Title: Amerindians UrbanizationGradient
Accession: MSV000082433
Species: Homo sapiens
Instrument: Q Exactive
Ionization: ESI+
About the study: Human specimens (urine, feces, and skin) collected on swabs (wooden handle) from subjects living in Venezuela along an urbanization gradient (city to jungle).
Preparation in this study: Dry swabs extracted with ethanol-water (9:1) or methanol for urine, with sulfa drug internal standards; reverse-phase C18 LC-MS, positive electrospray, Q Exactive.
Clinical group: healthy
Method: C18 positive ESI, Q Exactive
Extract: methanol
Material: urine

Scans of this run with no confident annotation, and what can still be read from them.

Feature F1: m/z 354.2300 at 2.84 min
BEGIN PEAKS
354.2282: 100 "precursor"
193.1224: 13 "C12H17O2+"
175.1120: 16 "C12H15O+"
151.1119: 14 "C10H15O+"
147.1169: 11 "C11H15+"
135.0805: 19 "C9H11O+"
133.1013: 30 "C10H13+"
93.0700: 20 "C7H9+"
85.0286: 77 "C4H5O2+"
60.0813: 22 "C3H10N+"
END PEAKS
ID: A weak lead: CAR 12:3;O, C19H31NO5, [M+H]+.

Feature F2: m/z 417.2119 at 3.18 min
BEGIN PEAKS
223.1695: 100 "C14H23O2+"
205.1588: 45 "C14H21O+"
139.1118: 46 "C9H15O+"
121.1012: 25 "C9H13+"
113.0961: 49 "C7H13O+"
107.0856: 21 "C8H11+"
99.0805: 47 "C6H11O+"
95.0856: 25 "C7H11+"
85.1013: 33 "C6H13+"
71.0858: 33 "C5H11+"
END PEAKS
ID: Likely formula C20H32O9 ([M+H]+, ion C20H33O9+).

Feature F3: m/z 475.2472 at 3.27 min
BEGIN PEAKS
475.2472: 80 "precursor"
253.1432: 40 "C14H21O4+"
169.1224: 14 "C10H17O2+"
164.0377: 14 "C5H10NO3S+"
151.1118: 16 "C10H15O+"
144.1019: 11 "C7H14NO2+"
130.0863: 17 "C6H12NO2+"
122.0270: 22 "C3H8NO2S+"
85.0285: 100 "C4H5O2+"
60.0812: 17 "C3H10N+"
END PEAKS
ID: Likely formula C22H38N2O7S ([M+H]+, ion C22H39N2O7S+).
Ranked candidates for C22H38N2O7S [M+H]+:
CCCCCC=CC(CC(=O)OC(CC(=O)[O-])C[N+](C)(C)C)SCC(NC(C)=O)C(=O)O (in silico) (15%)
something else (85%)

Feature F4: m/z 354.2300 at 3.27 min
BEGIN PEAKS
354.2278: 100 "precursor"
213.0757: 22 "C10H13O5+"
151.1118: 18 "C10H15O+"
133.1012: 27 "C10H13+"
107.0855: 15 "C8H11+"
91.0543: 16 "C7H7+"
85.0285: 30 "C4H5O2+"
81.0701: 22 "C6H9+"
71.0495: 16 "C4H7O+"
60.0813: 19 "C3H10N+"
END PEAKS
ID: Likely formula C19H31NO5 ([M+H]+, ion C19H32NO5+). Likely class: Fatty Acyls.
Ranked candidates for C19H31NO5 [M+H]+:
CCC=CCC1C(=O)CCC1CC(=O)OC(CC(=O)[O-])C[N+](C)(C)C (in silico) (13%)
something else (87%)

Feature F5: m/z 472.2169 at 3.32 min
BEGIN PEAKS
279.1587: 16 "C16H23O4+"
261.1484: 13 "C16H21O3+"
165.0911: 100 "C10H13O2+"
END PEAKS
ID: Likely alpha-CEHC glucuronide, Cc1c(C)c2c(c(C)c1OC1OC(C(=O)O)C(O)C(O)C1O)CCC(C)(CCC(=O)O)O2 or a close isomer (C22H30O10, [M+NH4]+). Likely class: Organooxygen compounds.
Ranked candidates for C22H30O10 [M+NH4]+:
alpha-CEHC glucuronide, Cc1c(C)c2c(c(C)c1OC1OC(C(=O)O)C(O)C(O)C1O)CCC(C)(CCC(=O)O)O2 (36%)
something else (64%)

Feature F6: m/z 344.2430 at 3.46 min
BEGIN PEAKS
344.2434: 100 "precursor"
285.1692: 7 "C15H25O5+ (loss of C3H9N)"
145.0496: 4 "C6H9O4+"
144.1019: 7 "C7H14NO2+"
141.1274: 58 "C9H17O+"
123.1168: 96 "C9H15+"
85.0285: 19 "C4H5O2+"
81.0701: 69 "C6H9+"
67.0546: 30 "C5H7+"
60.0813: 21 "C3H10N+"
END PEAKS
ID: Likely formula C18H33NO5 ([M+H]+, ion C18H34NO5+).

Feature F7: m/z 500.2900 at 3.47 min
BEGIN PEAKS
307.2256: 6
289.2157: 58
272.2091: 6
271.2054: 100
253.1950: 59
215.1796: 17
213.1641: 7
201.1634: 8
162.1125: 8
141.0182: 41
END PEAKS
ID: Unassigned.

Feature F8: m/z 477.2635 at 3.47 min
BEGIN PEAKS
477.2628: 80 "precursor"
255.1589: 39 "C14H23O4+"
232.1366: 10 "C11H22NO2S+"
171.1376: 10 "C10H19O2+"
153.1274: 24 "C10H17O+"
144.1019: 10 "C7H14NO2+"
130.0500: 8 "C5H8NO3+"
85.0285: 100 "C4H5O2+"
69.0702: 7 "C5H9+"
60.0812: 14 "C3H10N+"
END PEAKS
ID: Likely formula C22H40N2O7S ([M+H]+, ion C22H41N2O7S+).
Ranked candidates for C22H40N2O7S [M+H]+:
CCCCCCCC(CC(=O)OC(CC(=O)[O-])C[N+](C)(C)C)SCC(NC(C)=O)C(=O)O (in silico) (13%)
something else (87%)
